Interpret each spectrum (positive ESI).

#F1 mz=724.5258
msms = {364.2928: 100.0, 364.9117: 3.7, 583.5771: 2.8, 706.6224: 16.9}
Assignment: Tentative composition C41H75NO7P+. This scan alone may not settle the call. Some main peaks are unassigned, so the spectrum may be mixed. Retention time: 1212 s.

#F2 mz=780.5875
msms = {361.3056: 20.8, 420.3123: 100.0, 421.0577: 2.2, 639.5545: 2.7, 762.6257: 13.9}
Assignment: Tentative composition C45H83NO7P+. This scan alone may not settle the call. Confidence 0.78. Retention time: 1386 s.

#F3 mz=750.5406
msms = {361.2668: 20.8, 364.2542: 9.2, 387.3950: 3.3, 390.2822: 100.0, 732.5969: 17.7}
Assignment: Composition C43H77NO7P+; not identified further. Retention time: 1230 s.

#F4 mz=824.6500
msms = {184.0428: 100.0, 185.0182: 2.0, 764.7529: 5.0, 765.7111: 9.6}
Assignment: Tentative composition C48H91NO7P+. Class: Glycerophospholipids. This scan alone may not settle the call. Confidence 0.88. Retention time: 1378 s.

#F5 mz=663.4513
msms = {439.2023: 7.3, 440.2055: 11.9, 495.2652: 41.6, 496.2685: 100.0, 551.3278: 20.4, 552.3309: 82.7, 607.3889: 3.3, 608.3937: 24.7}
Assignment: [M+H]+ of C42H63O4P, probably Tris(2,4-di-tert-butylphenyl)phosphate, CC(C)(C)c1ccc(OP(=O)(Oc2ccc(C(C)(C)C)cc2C(C)(C)C)Oc2ccc(C(C)(C)C)cc2C(C)(C)C)c(C(C)(C)C)c1. Retention time: 1271 s.

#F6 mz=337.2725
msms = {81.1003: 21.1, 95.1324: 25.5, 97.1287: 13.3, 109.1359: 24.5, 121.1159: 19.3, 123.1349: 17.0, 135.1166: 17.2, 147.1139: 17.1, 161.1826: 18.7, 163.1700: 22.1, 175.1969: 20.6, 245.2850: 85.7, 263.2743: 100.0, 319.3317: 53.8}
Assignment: Tentative composition C21H37O3+. Retention time: 1353 s.

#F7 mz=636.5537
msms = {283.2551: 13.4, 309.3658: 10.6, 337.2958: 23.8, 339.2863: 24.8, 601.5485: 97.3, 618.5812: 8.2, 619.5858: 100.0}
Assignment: Composition C39H74NO5+; not identified further. Retention time: 1360 s.

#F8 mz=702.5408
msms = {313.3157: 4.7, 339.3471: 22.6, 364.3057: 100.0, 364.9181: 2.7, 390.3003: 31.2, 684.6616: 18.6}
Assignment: Tentative composition C39H77NO7P+. This scan alone may not settle the call. Retention time: 1308 s.

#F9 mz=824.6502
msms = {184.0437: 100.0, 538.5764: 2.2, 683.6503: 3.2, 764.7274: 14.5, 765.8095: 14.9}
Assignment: Tentative composition C48H91NO7P+. Confidence 0.72. Retention time: 1385 s.

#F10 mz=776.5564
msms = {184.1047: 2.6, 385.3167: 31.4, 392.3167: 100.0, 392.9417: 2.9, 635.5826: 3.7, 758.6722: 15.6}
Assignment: Composition C45H79NO7P+; not identified further. This scan alone may not settle the call. Confidence 0.96. Retention time: 1300 s.
Peak formulas, by exact mass: 392.3167 = C24H42NO3+

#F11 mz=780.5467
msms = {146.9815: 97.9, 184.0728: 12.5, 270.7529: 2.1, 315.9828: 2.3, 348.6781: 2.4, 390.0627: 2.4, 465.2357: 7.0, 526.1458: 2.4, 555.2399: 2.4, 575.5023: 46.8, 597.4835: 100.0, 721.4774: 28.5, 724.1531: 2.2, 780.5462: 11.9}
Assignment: Ion C42H80NNaO8P+, likely [M+Na]+ of C42H80NO8P; structure open. Confidence 0.83. Retention time: 1149 s.
Peak formulas, by exact mass: 146.9815 = C2H5NaO4P+; 465.2357 = C23H39NaO6P+; 721.4774 = C39H71NaO8P+; 780.5462 = precursor

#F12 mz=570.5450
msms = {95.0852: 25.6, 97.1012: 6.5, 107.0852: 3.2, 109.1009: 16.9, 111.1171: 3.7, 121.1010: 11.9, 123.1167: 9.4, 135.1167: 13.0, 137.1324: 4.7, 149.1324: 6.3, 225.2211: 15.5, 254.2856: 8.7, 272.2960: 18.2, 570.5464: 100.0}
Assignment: Small ions: 149.1324 C11H17+, 137.1324 C10H17+, 135.1167 C10H15+, 123.1167 C9H15+, 121.1010 C9H13+, 111.1171 C8H15+, 109.1009 C8H13+, 107.0852 C8H11+, 97.1012 C7H13+, 95.0852 C7H11+. Retention time: 1362 s.

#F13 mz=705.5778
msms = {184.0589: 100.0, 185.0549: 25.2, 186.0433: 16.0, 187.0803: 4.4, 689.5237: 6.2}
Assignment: Tentative composition C40H82O7P+. This scan alone may not settle the call. Retention time: 1102 s.

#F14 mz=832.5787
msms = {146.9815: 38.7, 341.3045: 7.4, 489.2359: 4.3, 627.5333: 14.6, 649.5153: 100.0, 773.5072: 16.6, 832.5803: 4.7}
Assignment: A weak lead: PC 38:4, C46H84NO8P, [M+Na]+. Confidence 0.50. Retention time: 1243 s.
Peak formulas, by exact mass: 146.9815 = C2H5NaO4P+; 341.3045 = C21H41O3+; 489.2359 = C25H39NaO6P+; 773.5072 = C43H75NaO8P+; 832.5803 = precursor

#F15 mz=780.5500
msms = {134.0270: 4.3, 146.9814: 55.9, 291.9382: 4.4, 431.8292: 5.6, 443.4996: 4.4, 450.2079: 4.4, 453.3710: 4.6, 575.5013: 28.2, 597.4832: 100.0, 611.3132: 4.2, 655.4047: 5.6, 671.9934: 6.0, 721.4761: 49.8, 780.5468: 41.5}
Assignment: Ion C42H80NNaO8P+, likely [M+Na]+ of C42H80NO8P; structure open. Class: Glycerophospholipids. Confidence 0.81. Retention time: 1139 s.
Peak formulas, by exact mass: 146.9814 = C2H5NaO4P+; 721.4761 = C39H71NaO8P+; 780.5468 = precursor

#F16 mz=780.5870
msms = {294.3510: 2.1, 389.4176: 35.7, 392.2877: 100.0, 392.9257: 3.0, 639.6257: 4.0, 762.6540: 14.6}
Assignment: Composition C45H83NO7P+; not identified further. This scan alone may not settle the call. Retention time: 1367 s.

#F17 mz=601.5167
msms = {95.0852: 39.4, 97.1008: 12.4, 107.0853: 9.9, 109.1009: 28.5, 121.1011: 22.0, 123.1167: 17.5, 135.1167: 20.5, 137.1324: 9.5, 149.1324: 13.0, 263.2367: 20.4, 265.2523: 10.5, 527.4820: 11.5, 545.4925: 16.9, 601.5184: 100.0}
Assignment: Tentative composition C39H69O4+. Confidence 0.85. Retention time: 1350 s.
Peak formulas, by exact mass: 95.0852 = C7H11+; 97.1008 = C7H13+; 107.0853 = C8H11+; 109.1009 = C8H13+; 121.1011 = C9H13+; 123.1167 = C9H15+; 135.1167 = C10H15+; 137.1324 = C10H17+; 149.1324 = C11H17+; 263.2367 = C18H31O+; 265.2523 = C18H33O+; 527.4820 = C36H63O2+; 545.4925 = C36H65O3+; 601.5184 = precursor

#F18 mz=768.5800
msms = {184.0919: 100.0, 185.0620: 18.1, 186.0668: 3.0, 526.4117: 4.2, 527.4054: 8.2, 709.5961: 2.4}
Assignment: Tentative composition C44H81NO7P+. The selected precursor is its M+2 isotope peak. Retention time: 1182 s.

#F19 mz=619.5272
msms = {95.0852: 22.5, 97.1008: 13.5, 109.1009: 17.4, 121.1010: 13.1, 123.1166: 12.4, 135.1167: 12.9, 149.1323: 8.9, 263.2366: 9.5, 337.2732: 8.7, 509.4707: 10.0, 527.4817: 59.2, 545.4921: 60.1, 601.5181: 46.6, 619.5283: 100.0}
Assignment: Ion C39H71O5+, likely [M+H]+ of C39H70O5; structure open. Confidence 0.85. Retention time: 1355 s.
Peak formulas, by exact mass: 95.0852 = C7H11+; 97.1008 = C7H13+; 109.1009 = C8H13+; 121.1010 = C9H13+; 123.1166 = C9H15+; 135.1167 = C10H15+; 149.1323 = C11H17+; 263.2366 = C18H31O+; 337.2732 = C21H37O3+; 509.4707 = C36H61O+; 527.4817 = C36H63O2+; 545.4921 = C36H65O3+; 601.5181 = C39H69O4+; 619.5283 = precursor

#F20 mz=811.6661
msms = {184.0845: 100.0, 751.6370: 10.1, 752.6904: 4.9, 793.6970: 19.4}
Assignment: Likely the lipid SM 42:3;O2 (C47H91N2O6P, [M+H]+). This scan alone may not settle the call. Confidence 0.72. Retention time: 1347 s.
Peak formulas, by exact mass: 751.6370 = C46H88O5P+

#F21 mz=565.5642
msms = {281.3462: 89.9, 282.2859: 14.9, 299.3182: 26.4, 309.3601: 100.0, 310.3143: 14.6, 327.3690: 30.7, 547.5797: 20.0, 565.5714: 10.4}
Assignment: Composition C36H73N2O2+; not identified further. This scan alone may not settle the call. Some main peaks are unassigned, so the spectrum may be mixed. Retention time: 1373 s.

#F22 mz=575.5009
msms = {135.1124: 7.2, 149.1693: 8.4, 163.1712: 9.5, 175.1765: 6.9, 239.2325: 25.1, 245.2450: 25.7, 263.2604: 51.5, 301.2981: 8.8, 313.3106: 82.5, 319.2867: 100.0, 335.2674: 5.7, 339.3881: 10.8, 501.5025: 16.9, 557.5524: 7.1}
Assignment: Composition C37H67O4+; not identified further. This scan alone may not settle the call. Retention time: 1345 s.

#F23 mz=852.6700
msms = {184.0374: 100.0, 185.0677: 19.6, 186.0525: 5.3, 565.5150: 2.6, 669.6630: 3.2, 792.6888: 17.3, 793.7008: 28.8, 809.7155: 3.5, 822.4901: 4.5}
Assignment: A weak lead: PC O-42:5, C50H92NO7P, [M+H]+. The selected precursor is its M+2 isotope peak. Confidence 0.54. Retention time: 1378 s.

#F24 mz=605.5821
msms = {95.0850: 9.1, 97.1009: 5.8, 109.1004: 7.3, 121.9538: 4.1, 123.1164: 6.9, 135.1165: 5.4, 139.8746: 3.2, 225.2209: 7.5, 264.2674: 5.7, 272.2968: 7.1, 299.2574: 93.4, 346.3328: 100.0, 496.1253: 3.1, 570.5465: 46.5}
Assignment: Likely inorganic or metal-containing ion. This scan alone may not settle the call. Confidence 0.78. Retention time: 1362 s.

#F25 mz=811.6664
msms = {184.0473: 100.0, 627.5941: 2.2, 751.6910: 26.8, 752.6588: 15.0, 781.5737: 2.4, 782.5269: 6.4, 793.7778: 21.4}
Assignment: Composition C47H92N2O6P+; not identified further. This scan alone may not settle the call. Retention time: 1357 s.

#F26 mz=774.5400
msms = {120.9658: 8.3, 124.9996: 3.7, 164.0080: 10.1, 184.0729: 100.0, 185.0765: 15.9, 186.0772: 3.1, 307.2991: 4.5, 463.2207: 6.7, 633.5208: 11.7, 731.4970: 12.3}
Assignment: Tentative composition C45H77NO7P+. This scan alone may not settle the call. Confidence 0.70. Retention time: 1317 s.
Peak formulas, by exact mass: 184.0729 = C5H15NO4P+; 307.2991 = C21H39O+; 731.4970 = C43H72O7P+

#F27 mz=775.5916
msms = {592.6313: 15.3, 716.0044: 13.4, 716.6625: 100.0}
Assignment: Tentative composition C42H84N2O8P+. Some main peaks are unassigned, so the spectrum may be mixed. Retention time: 1168 s.

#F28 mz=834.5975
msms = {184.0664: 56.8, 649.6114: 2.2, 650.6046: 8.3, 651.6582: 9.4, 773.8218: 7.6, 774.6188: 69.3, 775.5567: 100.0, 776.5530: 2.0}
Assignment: Tentative composition C48H85NO8P+. This scan alone may not settle the call. Retention time: 1192 s.

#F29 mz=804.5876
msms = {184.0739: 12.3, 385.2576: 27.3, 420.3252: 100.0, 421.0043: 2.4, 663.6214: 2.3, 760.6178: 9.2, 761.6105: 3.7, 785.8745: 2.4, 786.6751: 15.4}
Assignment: Composition C47H83NO7P+; not identified further. This scan alone may not settle the call. Confidence 0.96. Retention time: 1370 s.
Peak formulas, by exact mass: 420.3252 = C29H42NO+

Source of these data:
Instrument: LTQ Velos ETD
Run type: pooled QC
Method: LC-MS/MS lipidomics, positive mode
Study: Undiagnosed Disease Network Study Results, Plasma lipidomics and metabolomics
